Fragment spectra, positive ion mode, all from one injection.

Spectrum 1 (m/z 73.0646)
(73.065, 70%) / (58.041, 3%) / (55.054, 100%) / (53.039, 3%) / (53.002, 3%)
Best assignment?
Ion C4H9O+, likely [M+H]+ of C4H8O; structure open. (p = 0.95). RT 890 s.
Structure candidates for C4H8O [M+H]+, most likely first: Butanone, CCC(C)=O, p=47%; 2-methylpropanal, CC(C)C=O, p=11%; other, p=42%
Annotated peaks: m/z 55.054 C4H7+; m/z 73.065 precursor

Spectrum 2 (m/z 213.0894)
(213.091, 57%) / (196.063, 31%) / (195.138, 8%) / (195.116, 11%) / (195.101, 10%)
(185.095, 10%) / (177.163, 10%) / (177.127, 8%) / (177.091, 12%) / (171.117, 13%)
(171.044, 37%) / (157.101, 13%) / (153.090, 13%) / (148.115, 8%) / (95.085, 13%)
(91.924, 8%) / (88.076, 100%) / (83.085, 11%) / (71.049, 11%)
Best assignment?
Mass differences fit NH3 to 196.063, CO to 185.095, C3H6 to 171.044. Candidate ion formulas, none certain: C6H17N2O4S+, score 0.71. If right, neutral C6H16N2O4S, [M+H]+. Under C6H17N2O4S+: fragments: 196.063 C6H14NO4S+, 171.044 C3H11N2O4S+, 88.076 C4H10NO+, 83.085 C6H11+, 71.049 C4H7O+. RT 891 s.

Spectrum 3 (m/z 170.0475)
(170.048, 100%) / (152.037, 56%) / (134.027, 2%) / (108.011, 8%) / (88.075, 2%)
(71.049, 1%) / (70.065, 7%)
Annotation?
[M+H]+ of C4H11NO4S; best candidate, uncertain: 2-(2-hydroxyethylamino)ethanesulfonic acid, O=S(=O)(O)CCNCCO. (p = 0.58). RT 891 s.
Structure candidates for C4H11NO4S [M+H]+, most likely first: 2-(2-hydroxyethylamino)ethanesulfonic acid, O=S(=O)(O)CCNCCO, p=58%; other, p=42%
Annotated peaks: m/z 70.065 C4H8N+; m/z 108.011 C2H6NO2S+; m/z 152.037 C4H10NO3S+; m/z 170.048 precursor

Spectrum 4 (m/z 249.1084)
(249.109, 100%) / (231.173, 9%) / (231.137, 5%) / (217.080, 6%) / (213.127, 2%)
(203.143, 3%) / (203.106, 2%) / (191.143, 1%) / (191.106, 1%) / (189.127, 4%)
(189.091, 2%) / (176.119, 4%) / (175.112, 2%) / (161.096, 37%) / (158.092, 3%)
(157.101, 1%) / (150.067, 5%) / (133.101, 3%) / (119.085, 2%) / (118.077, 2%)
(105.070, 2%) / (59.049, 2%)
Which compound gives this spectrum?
Ion formula probably C12H18NaO4+. (p = 0.59). RT 891 s.
Annotated peaks: m/z 59.049 C3H7O+; m/z 105.070 C8H9+; m/z 119.085 C9H11+; m/z 133.101 C10H13+; m/z 150.067 C9H10O2+•; m/z 161.096 C11H13O+; m/z 175.112 C12H15O+; m/z 189.091 C12H13O2+; m/z 191.106 C12H15O2+; m/z 249.109 precursor

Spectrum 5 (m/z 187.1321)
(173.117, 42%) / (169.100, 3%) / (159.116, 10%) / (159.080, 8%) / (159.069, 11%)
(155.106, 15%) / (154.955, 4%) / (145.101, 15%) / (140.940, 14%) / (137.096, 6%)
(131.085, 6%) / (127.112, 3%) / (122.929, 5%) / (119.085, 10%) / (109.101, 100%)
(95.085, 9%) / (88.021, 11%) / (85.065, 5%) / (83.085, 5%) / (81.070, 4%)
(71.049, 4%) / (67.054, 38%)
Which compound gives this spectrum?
Ion C10H19O3+, likely [M+H]+ of C10H18O3; structure open. (p = 0.88). RT 891 s.
Annotated peaks: m/z 67.054 C5H7+; m/z 71.049 C4H7O+; m/z 81.070 C6H9+; m/z 83.085 C6H11+; m/z 85.065 C5H9O+; m/z 95.085 C7H11+; m/z 109.101 C8H13+; m/z 119.085 C9H11+; m/z 137.096 C9H13O+; m/z 155.106 C9H15O2+; m/z 173.117 C9H17O3+

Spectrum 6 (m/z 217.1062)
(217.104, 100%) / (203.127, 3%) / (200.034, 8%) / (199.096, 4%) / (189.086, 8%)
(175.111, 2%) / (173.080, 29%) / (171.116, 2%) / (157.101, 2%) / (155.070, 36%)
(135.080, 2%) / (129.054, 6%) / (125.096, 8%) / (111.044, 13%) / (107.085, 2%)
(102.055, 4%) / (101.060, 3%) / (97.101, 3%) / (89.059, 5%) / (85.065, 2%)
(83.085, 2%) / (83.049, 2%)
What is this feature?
Low-mass fragments fit 155.070 C8H11O3+, 129.054 C6H9O3+, 125.096 C8H13O+, 111.044 C6H7O2+, 107.085 C8H11+, 101.060 C5H9O2+, 97.101 C7H13+, 89.059 C4H9O2+, 83.085 C6H11+, 83.049 C5H7O+. RT 892 s.

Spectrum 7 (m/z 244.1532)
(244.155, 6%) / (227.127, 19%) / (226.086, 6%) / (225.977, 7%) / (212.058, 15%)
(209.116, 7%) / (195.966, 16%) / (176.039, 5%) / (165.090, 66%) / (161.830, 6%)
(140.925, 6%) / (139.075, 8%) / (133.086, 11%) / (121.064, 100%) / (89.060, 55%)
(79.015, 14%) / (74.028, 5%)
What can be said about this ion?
[M+NH4]+ of C12H18O4; best candidate, uncertain: 2-[2-(2-phenoxyethoxy)ethoxy]ethanol, OCCOCCOCCOc1ccccc1. Likely class: Phenol ethers. (p = 0.63). RT 893 s.
Structure candidates for C12H18O4 [M+NH4]+, most likely first: 2-[2-(2-phenoxyethoxy)ethoxy]ethanol, OCCOCCOCCOc1ccccc1, p=63%; other, p=37%
Annotated peaks: m/z 89.060 C4H9O2+; m/z 121.064 C8H9O+; m/z 133.086 C6H13O3+; m/z 139.075 C8H11O2+; m/z 165.090 C10H13O2+; m/z 209.116 C12H17O3+; m/z 227.127 C12H19O4+; m/z 244.155 precursor

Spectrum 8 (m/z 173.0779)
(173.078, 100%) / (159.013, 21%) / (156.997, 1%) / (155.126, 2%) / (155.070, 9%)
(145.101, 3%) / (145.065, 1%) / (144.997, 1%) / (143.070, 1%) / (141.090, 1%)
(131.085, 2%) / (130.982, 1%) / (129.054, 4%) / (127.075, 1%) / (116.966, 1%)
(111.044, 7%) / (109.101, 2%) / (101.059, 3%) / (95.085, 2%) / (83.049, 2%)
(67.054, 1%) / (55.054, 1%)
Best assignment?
Ion formula probably C6H14NaO4+. This spectrum alone may not be enough to confirm it. RT 893 s.

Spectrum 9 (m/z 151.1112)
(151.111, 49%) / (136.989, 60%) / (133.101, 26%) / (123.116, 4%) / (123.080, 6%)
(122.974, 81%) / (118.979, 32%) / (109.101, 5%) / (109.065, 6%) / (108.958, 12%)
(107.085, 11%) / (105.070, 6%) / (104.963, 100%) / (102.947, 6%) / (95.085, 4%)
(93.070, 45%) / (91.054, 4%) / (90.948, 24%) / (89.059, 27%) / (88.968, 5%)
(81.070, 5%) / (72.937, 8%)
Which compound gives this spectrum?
Ion formula probably C10H15O+. Some main peaks are unassigned, so the spectrum may be mixed. RT 893 s.

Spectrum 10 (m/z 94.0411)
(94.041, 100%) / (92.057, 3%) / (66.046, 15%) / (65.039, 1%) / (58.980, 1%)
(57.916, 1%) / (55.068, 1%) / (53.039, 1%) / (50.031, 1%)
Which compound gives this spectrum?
Mass differences fit CO to 66.046. Low-mass fragments fit 65.039 C5H5+, 53.039 C4H5+. RT 894 s.

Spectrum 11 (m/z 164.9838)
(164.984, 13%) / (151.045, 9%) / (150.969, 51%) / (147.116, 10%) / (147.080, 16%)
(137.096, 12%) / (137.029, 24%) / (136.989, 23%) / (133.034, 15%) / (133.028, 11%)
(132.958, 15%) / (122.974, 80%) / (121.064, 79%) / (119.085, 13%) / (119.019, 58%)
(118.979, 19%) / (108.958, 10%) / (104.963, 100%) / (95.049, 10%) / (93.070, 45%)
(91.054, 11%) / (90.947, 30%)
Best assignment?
Likely iron adduct ion: FeC3H9O4+. (p = 0.97). RT 894 s.

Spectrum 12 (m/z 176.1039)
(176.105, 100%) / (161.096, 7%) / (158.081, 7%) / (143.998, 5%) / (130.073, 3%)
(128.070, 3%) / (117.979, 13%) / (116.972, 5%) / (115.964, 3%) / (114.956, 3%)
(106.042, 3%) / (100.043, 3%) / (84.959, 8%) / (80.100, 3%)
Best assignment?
Ion formula probably C9H15NNaO+. Another ion of the same compound would help confirm this. RT 896 s.

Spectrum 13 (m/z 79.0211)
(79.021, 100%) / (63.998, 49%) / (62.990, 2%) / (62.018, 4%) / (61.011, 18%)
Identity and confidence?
Best structure, with high confidence: Dimethyl sulfoxide, C[S+](C)[O-] (C2H6OS, [M+H]+). (p = 0.90). RT 896 s.
Structure candidates for C2H6OS [M+H]+, most likely first: Dimethyl sulfoxide, C[S+](C)[O-], p=90%; other, p=10%
Annotated peaks: m/z 61.011 C2H5S+; m/z 79.021 precursor

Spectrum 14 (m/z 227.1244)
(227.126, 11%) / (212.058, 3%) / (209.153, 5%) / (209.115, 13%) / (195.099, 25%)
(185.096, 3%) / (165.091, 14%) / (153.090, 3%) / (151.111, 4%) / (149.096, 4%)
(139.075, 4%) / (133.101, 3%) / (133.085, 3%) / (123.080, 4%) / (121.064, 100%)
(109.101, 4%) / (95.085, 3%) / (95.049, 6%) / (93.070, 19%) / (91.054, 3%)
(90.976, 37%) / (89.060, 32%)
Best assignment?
Ion formula probably C10H20NaO4+. This spectrum alone may not be enough to confirm it. (p = 0.63). RT 897 s.
Annotated peaks: m/z 89.060 C4H9O2+; m/z 93.070 C7H9+; m/z 95.049 C6H7O+; m/z 109.101 C8H13+; m/z 121.064 C8H9O+; m/z 123.080 C8H11O+; m/z 151.111 C10H15O+; m/z 195.099 C9H16NaO3+; m/z 209.115 C10H18NaO3+; m/z 227.126 precursor

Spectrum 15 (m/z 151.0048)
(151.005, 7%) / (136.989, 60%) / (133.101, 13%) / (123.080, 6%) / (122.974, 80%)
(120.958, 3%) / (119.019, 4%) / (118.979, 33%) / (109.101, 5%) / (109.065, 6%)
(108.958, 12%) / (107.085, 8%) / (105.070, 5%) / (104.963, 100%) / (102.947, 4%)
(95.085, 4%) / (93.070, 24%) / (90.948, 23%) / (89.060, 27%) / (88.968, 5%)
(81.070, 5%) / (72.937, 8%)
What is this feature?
Likely inorganic or metal-containing ion. (p = 0.80). RT 898 s.

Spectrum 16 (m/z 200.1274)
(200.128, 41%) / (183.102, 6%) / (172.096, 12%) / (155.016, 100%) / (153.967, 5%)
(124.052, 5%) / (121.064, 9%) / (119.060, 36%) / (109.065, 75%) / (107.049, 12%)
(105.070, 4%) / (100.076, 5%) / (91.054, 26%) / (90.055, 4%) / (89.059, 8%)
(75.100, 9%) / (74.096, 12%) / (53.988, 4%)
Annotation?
Ion formula probably C10H18NO3+. (p = 0.51). RT 901 s.
Annotated peaks: m/z 89.059 C4H9O2+; m/z 91.054 C7H7+; m/z 105.070 C8H9+; m/z 107.049 C7H7O+; m/z 109.065 C7H9O+; m/z 172.096 C8H14NO3+; m/z 183.102 C10H15O3+; m/z 200.128 precursor

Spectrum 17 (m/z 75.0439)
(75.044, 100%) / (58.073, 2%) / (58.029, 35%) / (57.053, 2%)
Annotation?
Ion C3H7O2+, likely [M+H]+ of C3H6O2; structure open. RT 901 s.

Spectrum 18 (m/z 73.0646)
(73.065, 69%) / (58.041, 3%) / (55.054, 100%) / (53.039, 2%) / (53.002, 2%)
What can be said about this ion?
Ion C4H9O+, likely [M+H]+ of C4H8O; structure open. (p = 0.95). RT 902 s.
Structure candidates for C4H8O [M+H]+, most likely first: Butanone, CCC(C)=O, p=47%; 2-methylpropanal, CC(C)C=O, p=11%; other, p=42%
Annotated peaks: m/z 55.054 C4H7+; m/z 73.065 precursor

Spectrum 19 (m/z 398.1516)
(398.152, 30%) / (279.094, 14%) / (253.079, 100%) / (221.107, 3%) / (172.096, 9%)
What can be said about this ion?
[M+H]+ of C21H23N3O3S, probably O=C(O)COCCN1CCN(C2=Nc3ccccc3Sc3ccccc32)CC1. (p = 0.74). RT 904 s.
Structure candidates for C21H23N3O3S [M+H]+, most likely first: O=C(O)COCCN1CCN(C2=Nc3ccccc3Sc3ccccc32)CC1, p=74%; other, p=26%
Annotated peaks: m/z 172.096 C8H14NO3+; m/z 253.079 C15H13N2S+; m/z 279.094 C17H15N2S+; m/z 398.152 precursor

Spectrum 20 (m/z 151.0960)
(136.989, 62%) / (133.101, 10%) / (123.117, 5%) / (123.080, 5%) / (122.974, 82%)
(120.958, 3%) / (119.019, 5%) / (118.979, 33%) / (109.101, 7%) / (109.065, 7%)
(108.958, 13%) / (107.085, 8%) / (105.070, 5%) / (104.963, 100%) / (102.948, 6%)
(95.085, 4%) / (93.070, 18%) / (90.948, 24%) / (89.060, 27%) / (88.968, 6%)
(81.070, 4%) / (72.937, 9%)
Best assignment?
Ion C6H15O4+, likely [M+H]+ of C6H14O4; structure open. Some main peaks are unassigned, so the spectrum may be mixed. RT 907 s.

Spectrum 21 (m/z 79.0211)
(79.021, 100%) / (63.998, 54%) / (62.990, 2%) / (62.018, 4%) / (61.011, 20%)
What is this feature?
Best structure, with high confidence: Dimethyl sulfoxide, C[S+](C)[O-] (C2H6OS, [M+H]+). (p = 0.90). RT 908 s.
Structure candidates for C2H6OS [M+H]+, most likely first: Dimethyl sulfoxide, C[S+](C)[O-], p=90%; other, p=10%
Annotated peaks: m/z 61.011 C2H5S+; m/z 79.021 precursor

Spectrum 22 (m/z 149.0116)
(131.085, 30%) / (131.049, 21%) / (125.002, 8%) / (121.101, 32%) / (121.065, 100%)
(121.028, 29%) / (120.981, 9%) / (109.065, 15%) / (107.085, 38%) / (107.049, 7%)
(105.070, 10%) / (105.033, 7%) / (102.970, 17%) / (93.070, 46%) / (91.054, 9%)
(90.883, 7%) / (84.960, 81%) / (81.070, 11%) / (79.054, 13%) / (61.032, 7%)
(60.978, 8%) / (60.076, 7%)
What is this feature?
Mass differences fit C2H6O to 102.970. RT 908 s.

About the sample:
Mass spectrometer: Q Exactive HF
Preparation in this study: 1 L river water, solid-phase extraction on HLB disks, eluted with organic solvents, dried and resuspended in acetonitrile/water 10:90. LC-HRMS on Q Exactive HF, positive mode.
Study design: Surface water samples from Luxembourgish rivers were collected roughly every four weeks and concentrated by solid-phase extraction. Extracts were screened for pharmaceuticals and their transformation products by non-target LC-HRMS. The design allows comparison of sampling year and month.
This injection: setting: river, Luxembourg monitoring; method: LC-HRMS Q Exactive HF, positive mode; material: river surface water; extract: solid-phase extraction (HLB disk), acetonitrile/water 10:90
Title: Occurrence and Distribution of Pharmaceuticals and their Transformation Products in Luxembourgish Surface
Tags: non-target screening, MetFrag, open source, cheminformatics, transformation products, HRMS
